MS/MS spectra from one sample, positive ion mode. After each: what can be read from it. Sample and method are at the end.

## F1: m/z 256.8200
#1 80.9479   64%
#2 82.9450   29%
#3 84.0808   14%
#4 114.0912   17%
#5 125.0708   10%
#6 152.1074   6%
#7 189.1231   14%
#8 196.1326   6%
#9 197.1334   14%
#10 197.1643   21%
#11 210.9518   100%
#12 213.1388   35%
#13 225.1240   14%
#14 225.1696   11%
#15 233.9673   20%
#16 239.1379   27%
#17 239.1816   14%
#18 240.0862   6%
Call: Reads as inorganic or metal-containing ion. This scan alone may not settle the call. Retention time: 38 s.

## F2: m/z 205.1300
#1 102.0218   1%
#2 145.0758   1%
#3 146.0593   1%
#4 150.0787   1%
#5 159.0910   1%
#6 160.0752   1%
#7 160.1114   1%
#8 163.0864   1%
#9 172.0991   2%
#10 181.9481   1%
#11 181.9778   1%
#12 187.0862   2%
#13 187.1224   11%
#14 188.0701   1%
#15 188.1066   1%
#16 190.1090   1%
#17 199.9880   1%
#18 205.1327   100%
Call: Small ions: 159.0910 C10H11N2+. Retention time: 39 s.

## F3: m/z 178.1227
#1 82.0137   1%
#2 91.0542   1% "C7H7+ loss of C4H9NO"
#3 100.0242   6%
#4 114.0399   3%
#5 118.0345   2%
#6 119.0490   2% "C8H7O+ loss of C3H9N"
#7 120.0803   1% "C8H10N+ loss of C3H6O"
#8 121.0883   1%
#9 123.0399   1%
#10 132.0503   1%
#11 134.0962   2% "C9H12N+ loss of C2H4O"
#12 136.0754   2% "C8H10NO+ loss of C3H6"
#13 150.0910   1% "C9H12NO+ loss of C2H4"
#14 160.0752   2%
#15 160.1119   6% "C11H14N+ loss of H2O"
#16 161.0785   1%
#17 163.0988   1% "C10H13NO+•"
#18 178.1221   100% "C11H16NO+ (precursor)"
Call: Best ion formula, uncertain: C11H16NO+. Retention time: 39 s.

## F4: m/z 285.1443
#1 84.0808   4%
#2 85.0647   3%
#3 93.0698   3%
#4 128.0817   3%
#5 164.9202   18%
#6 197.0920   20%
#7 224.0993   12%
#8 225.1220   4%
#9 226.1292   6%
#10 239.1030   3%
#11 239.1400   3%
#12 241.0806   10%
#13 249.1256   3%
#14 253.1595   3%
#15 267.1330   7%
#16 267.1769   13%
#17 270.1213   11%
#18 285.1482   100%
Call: Losses from the precursor: H2O to 267.1330, C2H6O to 239.1030, C2H4O2 to 225.1220. Small ions: 128.0817 C5H10N3O+, 93.0698 C7H9+, 85.0647 C5H9O+, 84.0808 C5H10N+. Possible markers: 84.0808 (lysine or pipecolate immonium). Retention time: 39 s.

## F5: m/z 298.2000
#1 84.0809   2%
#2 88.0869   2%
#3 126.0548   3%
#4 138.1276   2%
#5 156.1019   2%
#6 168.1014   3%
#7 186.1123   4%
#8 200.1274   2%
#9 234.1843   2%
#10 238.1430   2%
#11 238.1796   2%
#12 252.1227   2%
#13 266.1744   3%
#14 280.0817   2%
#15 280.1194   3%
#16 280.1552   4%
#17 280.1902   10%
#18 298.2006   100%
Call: Losses from the precursor: H2O to 280.1902, CH4O to 266.1744, C2H4O2 to 238.1796, CH2O2 + H2O to 234.1843. Small ions: 156.1019 C8H14NO2+, 138.1276 C9H16N+, 126.0548 C6H8NO2+, 88.0869 C3H10N3+, 84.0809 C5H10N+. Possible markers: 84.0809 (lysine or pipecolate immonium). Retention time: 39 s.

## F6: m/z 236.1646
#1 80.9478   1%
#2 91.0540   1% "C7H7+ loss of C7H15NO2"
#3 124.0754   1% "C7H10NO+ loss of C7H12O"
#4 148.1116   1% "C10H14N+ loss of C4H8O2"
#5 159.0650   5%
#6 163.1353   2% "C11H17N+•"
#7 176.1066   1% "C11H14NO+ loss of C3H8O"
#8 177.0653   1%
#9 180.9818   1%
#10 190.1220   1% "C12H16NO+ loss of C2H6O"
#11 190.1590   1% "C13H20N+ loss of CH2O2"
#12 194.1173   1% "C11H16NO2+ loss of C3H6"
#13 198.9916   1%
#14 200.1066   1%
#15 218.0837   1%
#16 218.1175   4%
#17 218.1534   4% "C14H20NO+ loss of H2O"
#18 236.1643   100% "C14H22NO2+ (precursor)"
Call: Best ion formula, uncertain: C14H22NO2+. This scan alone may not settle the call. Retention time: 41 s.

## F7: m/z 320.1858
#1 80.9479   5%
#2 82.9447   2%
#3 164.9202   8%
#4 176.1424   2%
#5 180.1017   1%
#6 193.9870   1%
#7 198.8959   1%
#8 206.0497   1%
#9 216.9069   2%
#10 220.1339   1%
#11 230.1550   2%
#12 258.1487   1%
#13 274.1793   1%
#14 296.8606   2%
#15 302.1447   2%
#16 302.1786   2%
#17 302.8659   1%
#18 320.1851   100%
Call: Best ion formula, uncertain: C18H26NO4+. This scan alone may not settle the call. Retention time: 43 s.

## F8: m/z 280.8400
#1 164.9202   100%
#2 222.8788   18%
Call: Reads as inorganic or metal-containing ion. Retention time: 44 s.

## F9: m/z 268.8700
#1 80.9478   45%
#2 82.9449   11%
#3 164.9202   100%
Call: Reads as inorganic or metal-containing ion. Retention time: 44 s.

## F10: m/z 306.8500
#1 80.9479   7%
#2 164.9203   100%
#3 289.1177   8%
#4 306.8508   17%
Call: Reads as inorganic or metal-containing ion. Retention time: 45 s.

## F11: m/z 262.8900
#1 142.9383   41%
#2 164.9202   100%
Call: Reads as inorganic or metal-containing ion. This scan alone may not settle the call. Retention time: 46 s.

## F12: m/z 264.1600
#1 80.9479   1%
#2 144.0652   10% "C6H10NO3+ loss of C9H12"
#3 160.1116   1% "C11H14N+ loss of C4H8O3"
#4 164.9203   4%
#5 178.0853   1% "C10H12NO2+ loss of C5H10O"
#6 190.0705   1%
#7 190.1223   1% "C12H16NO+ loss of C3H6O2"
#8 196.0965   2% "C10H14NO3+ loss of C5H8"
#9 200.1067   1% "C13H14NO+ loss of C2H8O2"
#10 202.1222   1% "C13H16NO+ loss of C2H6O2"
#11 204.1017   1% "C12H14NO2+ loss of C3H8O"
#12 218.1177   2% "C13H16NO2+ loss of C2H6O"
#13 220.1313   2%
#14 222.9197   1%
#15 240.9088   1%
#16 246.1102   4%
#17 246.1496   2%
#18 264.1588   100% "C15H22NO3+ (precursor)"
Call: Best ion formula, uncertain: C15H22NO3+. This scan alone may not settle the call. Retention time: 46 s.

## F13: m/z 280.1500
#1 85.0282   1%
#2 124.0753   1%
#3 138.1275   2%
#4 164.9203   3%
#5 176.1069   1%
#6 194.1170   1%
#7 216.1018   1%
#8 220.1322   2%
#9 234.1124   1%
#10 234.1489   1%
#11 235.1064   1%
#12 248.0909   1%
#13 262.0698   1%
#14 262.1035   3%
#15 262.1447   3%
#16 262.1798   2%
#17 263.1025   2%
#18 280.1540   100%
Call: Small ions: 138.1275 C9H16N+, 124.0753 C7H10NO+, 85.0282 C4H5O2+. Retention time: 46 s.

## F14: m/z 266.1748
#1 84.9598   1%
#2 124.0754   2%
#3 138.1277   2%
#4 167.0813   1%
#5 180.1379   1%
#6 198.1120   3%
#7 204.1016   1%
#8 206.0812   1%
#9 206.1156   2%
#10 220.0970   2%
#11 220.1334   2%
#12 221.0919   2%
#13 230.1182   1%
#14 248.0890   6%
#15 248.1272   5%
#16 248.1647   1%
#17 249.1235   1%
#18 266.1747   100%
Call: Ion formula C15H24NO3+; adduct and structure open. Retention time: 47 s.

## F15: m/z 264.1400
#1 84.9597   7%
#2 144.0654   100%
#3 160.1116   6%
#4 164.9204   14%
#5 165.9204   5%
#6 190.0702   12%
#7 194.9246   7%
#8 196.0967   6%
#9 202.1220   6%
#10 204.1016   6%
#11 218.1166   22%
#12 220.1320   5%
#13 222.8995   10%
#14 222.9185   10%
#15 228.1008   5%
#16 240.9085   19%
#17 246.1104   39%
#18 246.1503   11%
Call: Small ions: 160.1116 C11H14N+. Retention time: 48 s.

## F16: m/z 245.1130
#1 97.0101   2%
#2 137.0704   2% "C7H9N2O+ loss of C3H8O4"
#3 150.0783   1%
#4 167.0895   2%
#5 181.0972   2% "C9H13N2O2+ loss of CH2O2 + H2O"
#6 184.0834   1%
#7 185.0973   5%
#8 186.0995   21%
#9 197.0920   1% "C9H13N2O3+ loss of CH4O2"
#10 199.1082   2% "C9H15N2O3+ loss of CH2O2"
#11 200.0907   1% "C9H14NO4+ loss of CH3NO"
#12 203.1016   4% "C8H15N2O4+ loss of C2H2O"
#13 209.0924   4% "C10H13N2O3+ loss of 2 H2O"
#14 212.8894   2%
#15 226.8905   8%
#16 227.1039   2%
#17 230.0893   13% "C9H14N2O5+•"
#18 245.1122   100% "C10H17N2O5+ (precursor)"
Call: Likely Palythine, COC1=C(NCC(=O)O)CC(O)(CO)CC1=N (C10H16N2O5, [M+H]+). Class: Carboxylic acids and derivatives. Retention time: 49 s.
Candidates for C10H16N2O5 [M+H]+, with the chance of each: Palythine, COC1=C(NCC(=O)O)CC(O)(CO)CC1=N (0.75); not listed (0.25)

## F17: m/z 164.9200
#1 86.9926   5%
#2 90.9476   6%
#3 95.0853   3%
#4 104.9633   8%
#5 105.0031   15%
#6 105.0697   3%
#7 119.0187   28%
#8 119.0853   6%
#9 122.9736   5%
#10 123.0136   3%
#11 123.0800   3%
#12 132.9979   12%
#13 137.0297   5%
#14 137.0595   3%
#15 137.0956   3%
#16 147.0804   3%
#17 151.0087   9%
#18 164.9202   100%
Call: Unknown. Retention time: 49 s.

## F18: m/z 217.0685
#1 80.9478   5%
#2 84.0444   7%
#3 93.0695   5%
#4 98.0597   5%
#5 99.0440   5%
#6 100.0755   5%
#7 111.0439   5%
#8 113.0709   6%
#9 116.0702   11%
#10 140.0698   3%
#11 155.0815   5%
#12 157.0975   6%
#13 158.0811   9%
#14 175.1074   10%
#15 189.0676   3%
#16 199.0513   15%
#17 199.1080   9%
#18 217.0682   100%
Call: Small ions: 113.0709 C5H9N2O+, 111.0439 C6H7O2+, 98.0597 C5H8NO+, 93.0695 C7H9+, 84.0444 C4H6NO+. Possible markers: 84.0444 (glutamate or glutamine fragment). Retention time: 52 s.

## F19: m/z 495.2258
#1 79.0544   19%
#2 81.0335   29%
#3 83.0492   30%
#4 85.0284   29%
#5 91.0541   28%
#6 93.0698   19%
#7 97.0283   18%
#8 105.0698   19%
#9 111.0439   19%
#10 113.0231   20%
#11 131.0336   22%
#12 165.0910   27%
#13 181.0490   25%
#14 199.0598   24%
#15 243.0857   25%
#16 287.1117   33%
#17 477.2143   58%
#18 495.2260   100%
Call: Losses from the precursor: H2O to 477.2143. Ranked ion formulas (unconfirmed): C22H39O10S+ (score 0.83, explains 100%). If C22H39O10S+: fragment formulas: 477.2143 C22H37O9S+, 287.1117 C13H19O7+, 243.0857 C11H15O6+, 199.0598 C9H11O5+, 181.0490 C9H9O4+, 165.0910 C10H13O2+, 131.0336 C5H7O4+, 113.0231 C5H5O3+, 111.0439 C6H7O2+, 105.0698 C8H9+, 97.0283 C5H5O2+, 93.0698 C7H9+, 91.0541 C7H7+, 85.0284 C4H5O2+, 83.0492 C5H7O+, 81.0335 C5H5O+, 79.0544 C6H7+. Retention time: 53 s.

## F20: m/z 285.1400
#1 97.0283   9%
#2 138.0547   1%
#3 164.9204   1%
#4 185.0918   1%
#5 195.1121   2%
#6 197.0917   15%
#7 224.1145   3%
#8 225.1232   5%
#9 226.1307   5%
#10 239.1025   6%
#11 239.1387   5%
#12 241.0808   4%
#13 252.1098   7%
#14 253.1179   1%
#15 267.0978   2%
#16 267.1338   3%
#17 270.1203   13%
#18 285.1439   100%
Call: No annotation. Retention time: 54 s.

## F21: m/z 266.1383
#1 124.0755   2% "C7H10NO+ loss of C7H10O3"
#2 136.0614   2%
#3 162.0912   1% "C10H12NO+ loss of C4H8O3"
#4 178.0857   4% "C10H12NO2+ loss of C4H8O2"
#5 198.1121   2% "C10H16NO3+ loss of C4H4O"
#6 202.0865   2% "C12H12NO2+ loss of C2H8O2"
#7 202.1221   1% "C13H16NO+ loss of CH2O2 + H2O"
#8 204.1014   2% "C12H14NO2+ loss of C2H6O2"
#9 206.1162   3% "C12H16NO2+ loss of C2H4O2"
#10 220.0982   4%
#11 220.1316   3%
#12 221.0919   2%
#13 222.1126   1% "C12H16NO3+ loss of C2H4O"
#14 230.0806   2%
#15 248.0896   9%
#16 248.1275   8% "C14H18NO3+ loss of H2O"
#17 249.1234   2%
#18 266.1388   100% "C14H20NO4+ (precursor)"
Call: Ion formula C14H20NO4+; adduct and structure open. Retention time: 55 s.

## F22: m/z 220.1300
#1 87.0438   1% "C4H7O2+ loss of C9H11N"
#2 110.0601   1% "C6H8NO+ loss of C7H10O"
#3 111.0437   1% "C6H7O2+ loss of C7H11N"
#4 113.0593   1% "C6H9O2+ loss of C7H9N"
#5 128.0699   1% "C6H10NO2+ loss of C7H8"
#6 161.0700   1%
#7 162.0906   1% "C10H12NO+ loss of C3H6O"
#8 170.0804   1%
#9 174.0909   1% "C11H12NO+ loss of C2H6O"
#10 174.1271   3% "C12H16N+ loss of CH2O2"
#11 175.0865   2%
#12 176.1061   1% "C11H14NO+ loss of C2H4O"
#13 185.0800   1%
#14 202.0843   2%
#15 202.1053   2%
#16 202.1223   4% "C13H16NO+ loss of H2O"
#17 203.0809   1%
#18 220.1325   100% "C13H18NO2+ (precursor)"
Call: Likely formula C13H17NO2 ([M+H]+, ion C13H18NO2+). Retention time: 56 s.

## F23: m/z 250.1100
#1 95.0491   2% "C6H7O+ loss of C7H9NO3"
#2 138.0548   1% "C7H8NO2+ loss of C6H8O2"
#3 148.0616   2%
#4 151.0866   2%
#5 162.0914   2% "C10H12NO+ loss of C3H4O3"
#6 176.1069   2% "C11H14NO+ loss of C2H2O3"
#7 186.0914   3% "C12H12NO+ loss of CH2O2 + H2O"
#8 188.1069   2% "C12H14NO+ loss of CH2O3"
#9 190.0855   2% "C11H12NO2+ loss of C2H4O2"
#10 190.1227   2%
#11 204.1018   5% "C12H14NO2+ loss of CH2O2"
#12 205.0966   4%
#13 206.1163   2% "C12H16NO2+ loss of CO2"
#14 214.0870   2%
#15 232.0815   7%
#16 232.0976   6%
#17 232.1326   3%
#18 250.1071   100% "C13H16NO4+ (precursor)"
Call: Best ion formula, uncertain: C13H16NO4+. Retention time: 56 s.

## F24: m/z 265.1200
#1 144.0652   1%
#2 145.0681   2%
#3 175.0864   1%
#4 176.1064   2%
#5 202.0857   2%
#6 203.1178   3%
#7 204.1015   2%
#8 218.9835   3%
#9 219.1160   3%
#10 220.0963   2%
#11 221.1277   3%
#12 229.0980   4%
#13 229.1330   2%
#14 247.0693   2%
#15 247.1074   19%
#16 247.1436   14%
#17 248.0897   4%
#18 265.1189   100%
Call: Losses from the precursor: 2 H2O to 229.0980. Small ions: 144.0652 C6H10NO3+. Retention time: 57 s.

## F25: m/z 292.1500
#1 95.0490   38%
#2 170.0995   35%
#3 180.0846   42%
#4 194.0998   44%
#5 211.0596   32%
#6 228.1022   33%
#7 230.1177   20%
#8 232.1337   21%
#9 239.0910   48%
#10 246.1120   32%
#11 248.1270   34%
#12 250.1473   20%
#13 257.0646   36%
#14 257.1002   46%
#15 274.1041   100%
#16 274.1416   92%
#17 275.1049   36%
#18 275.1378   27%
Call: Small ions: 95.0490 C6H7O+. Retention time: 58 s.
